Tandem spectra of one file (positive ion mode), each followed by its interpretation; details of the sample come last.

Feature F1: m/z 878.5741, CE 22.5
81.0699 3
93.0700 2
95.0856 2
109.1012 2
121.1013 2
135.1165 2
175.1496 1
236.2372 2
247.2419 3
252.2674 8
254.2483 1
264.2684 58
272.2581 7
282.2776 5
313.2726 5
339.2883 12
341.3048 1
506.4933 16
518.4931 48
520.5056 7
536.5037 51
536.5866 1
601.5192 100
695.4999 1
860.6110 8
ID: The ion is C45H85NO13P+. Class: Glycerophospholipids. A better scan would help confirm this. The spectrum may be mixed. Observed at 7.4 min.
Fragment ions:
- m/z 252.2674 C17H34N+
- m/z 264.2684 C18H34N+
- m/z 272.2581 C16H34NO2+
- m/z 282.2776 C18H36NO+
- m/z 313.2726 C19H37O3+
- m/z 339.2883 C21H39O3+
- m/z 506.4933 C33H64NO2+
- m/z 518.4931 C34H64NO2+
- m/z 520.5056 C34H66NO2+
- m/z 536.5037 C34H66NO3+
- m/z 601.5192 C39H69O4+

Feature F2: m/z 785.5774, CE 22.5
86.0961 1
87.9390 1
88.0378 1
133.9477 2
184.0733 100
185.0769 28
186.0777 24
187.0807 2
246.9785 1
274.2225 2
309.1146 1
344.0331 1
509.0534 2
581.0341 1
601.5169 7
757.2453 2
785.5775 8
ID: Tentative composition C43H82N2O8P+. Another ion of the same compound would help confirm this. Observed at 7.4 min.
Fragment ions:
- m/z 184.0733 C5H15NO4P+
- m/z 785.5775 precursor

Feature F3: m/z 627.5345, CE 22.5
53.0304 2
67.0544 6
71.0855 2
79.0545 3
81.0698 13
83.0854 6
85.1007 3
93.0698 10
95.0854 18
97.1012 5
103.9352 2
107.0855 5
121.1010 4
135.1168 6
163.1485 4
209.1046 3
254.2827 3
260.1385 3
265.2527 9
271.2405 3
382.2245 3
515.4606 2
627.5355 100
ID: Tentative composition C41H71O4+. Observed at 7.4 min.
Fragment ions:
- m/z 67.0544 C5H7+
- m/z 71.0855 C5H11+
- m/z 79.0545 C6H7+
- m/z 81.0698 C6H9+
- m/z 83.0854 C6H11+
- m/z 85.1007 C6H13+
- m/z 93.0698 C7H9+
- m/z 95.0854 C7H11+
- m/z 97.1012 C7H13+
- m/z 107.0855 C8H11+
- m/z 121.1010 C9H13+
- m/z 135.1168 C10H15+
- m/z 163.1485 C12H19+
- m/z 265.2527 C18H33O+
- m/z 271.2405 C20H31+
- m/z 515.4606 C38H59+
- m/z 627.5355 precursor

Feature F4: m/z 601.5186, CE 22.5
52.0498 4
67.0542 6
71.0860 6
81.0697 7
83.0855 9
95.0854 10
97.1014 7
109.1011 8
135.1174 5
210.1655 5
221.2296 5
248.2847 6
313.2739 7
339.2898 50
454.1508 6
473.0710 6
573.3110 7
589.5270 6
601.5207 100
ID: Tentative composition C39H69O4+. Observed at 7.4 min.
Fragment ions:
- m/z 67.0542 C5H7+
- m/z 71.0860 C5H11+
- m/z 81.0697 C6H9+
- m/z 83.0855 C6H11+
- m/z 95.0854 C7H11+
- m/z 97.1014 C7H13+
- m/z 109.1011 C8H13+
- m/z 135.1174 C10H15+
- m/z 313.2739 C19H37O3+
- m/z 339.2898 C21H39O3+
- m/z 601.5207 precursor

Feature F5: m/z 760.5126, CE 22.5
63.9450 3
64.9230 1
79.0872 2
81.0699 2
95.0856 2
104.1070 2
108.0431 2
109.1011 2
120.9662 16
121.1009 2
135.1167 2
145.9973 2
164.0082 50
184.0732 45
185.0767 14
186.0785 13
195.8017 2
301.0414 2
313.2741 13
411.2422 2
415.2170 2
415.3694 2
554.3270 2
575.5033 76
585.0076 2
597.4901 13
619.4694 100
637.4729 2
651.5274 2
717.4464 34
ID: Ion C40H75NO10P+, likely [M+H]+ of C40H74NO10P; structure open. Class: Glycerophospholipids. A better scan would help confirm this. The spectrum may be mixed. Observed at 7.4 min.
Fragment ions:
- m/z 184.0732 C5H15NO4P+
- m/z 313.2741 C19H37O3+
- m/z 575.5033 C37H67O4+
- m/z 597.4901 C39H65O4+
- m/z 619.4694 C34H68O7P+

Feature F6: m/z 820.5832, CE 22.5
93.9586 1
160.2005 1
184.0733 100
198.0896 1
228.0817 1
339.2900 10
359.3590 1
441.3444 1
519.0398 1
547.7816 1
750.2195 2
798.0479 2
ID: Tentative composition C47H83NO8P+. Observed at 7.5 min.
Fragment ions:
- m/z 184.0733 C5H15NO4P+
- m/z 339.2900 C21H39O3+

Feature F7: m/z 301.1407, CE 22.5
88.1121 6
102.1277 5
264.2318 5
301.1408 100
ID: The ion is C16H22NaO4+. Another ion of the same compound would help confirm this. Observed at 7.5 min.

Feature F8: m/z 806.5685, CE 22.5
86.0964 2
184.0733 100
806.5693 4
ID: Ion C46H81NO8P+, likely [M+H]+ of C46H80NO8P; structure open. Class: Glycerophospholipids. Observed at 7.5 min.
Fragment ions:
- m/z 184.0733 C5H15NO4P+
- m/z 806.5693 precursor

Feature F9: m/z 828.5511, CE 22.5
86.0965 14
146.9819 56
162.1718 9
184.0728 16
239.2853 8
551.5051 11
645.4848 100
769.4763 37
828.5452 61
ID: Neutral losses: C3H9N to 769.4763. By mass alone: 162.1718 C6H20N5+, 86.0965 C5H12N+. Observed at 7.5 min.

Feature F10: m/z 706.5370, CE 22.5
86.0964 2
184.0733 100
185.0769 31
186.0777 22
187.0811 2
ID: Lipid PC 30:0 (C38H76NO8P, [M+H]+); chains and positions are not fixed. A better scan would help confirm this. The spectrum may be mixed. Observed at 7.5 min.
Fragment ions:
- m/z 184.0733 C5H15NO4P+

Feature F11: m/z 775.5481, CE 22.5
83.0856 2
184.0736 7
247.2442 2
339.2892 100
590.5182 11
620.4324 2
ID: Tentative composition C42H80O10P+. Observed at 7.5 min.
Fragment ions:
- m/z 339.2892 C21H39O3+

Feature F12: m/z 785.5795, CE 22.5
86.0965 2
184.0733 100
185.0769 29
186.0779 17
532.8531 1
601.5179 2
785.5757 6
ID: Tentative composition C43H82N2O8P+. Another ion of the same compound would help confirm this. Observed at 7.6 min.
Fragment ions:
- m/z 184.0733 C5H15NO4P+
- m/z 785.5757 precursor

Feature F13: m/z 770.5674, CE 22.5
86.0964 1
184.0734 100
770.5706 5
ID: Tentative composition C43H81NO8P+. Observed at 7.6 min.
Fragment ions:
- m/z 184.0734 C5H15NO4P+
- m/z 770.5706 precursor

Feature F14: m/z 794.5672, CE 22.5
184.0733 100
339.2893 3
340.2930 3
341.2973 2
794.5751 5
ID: Ion C45H81NO8P+, likely [M+H]+ of C45H80NO8P; structure open. Class: Glycerophospholipids. Observed at 7.6 min.
Fragment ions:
- m/z 184.0733 C5H15NO4P+
- m/z 794.5751 precursor

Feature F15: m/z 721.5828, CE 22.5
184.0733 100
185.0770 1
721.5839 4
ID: Ion C39H82N2O7P+, likely [M+H]+ of C39H81N2O7P; structure open. Observed at 7.6 min.
Fragment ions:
- m/z 184.0733 C5H15NO4P+
- m/z 721.5839 precursor

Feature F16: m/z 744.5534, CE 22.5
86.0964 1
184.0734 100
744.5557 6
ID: Ion C41H79NO8P+, likely [M+H]+ of C41H78NO8P; structure open. Class: Glycerophospholipids. Observed at 7.6 min.
Fragment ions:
- m/z 184.0734 C5H15NO4P+
- m/z 744.5557 precursor

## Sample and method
Species: Homo sapiens
Acquired on: Thermo Q Exactive Orbitrap
Sample: time: 24 h; strain: HepG2; treatment: desaturase inhibitor; material: HepG2 cells; method: Reversed phase; Acquity CSH C18 (100 x 2.1mm, 1.7um)
Project: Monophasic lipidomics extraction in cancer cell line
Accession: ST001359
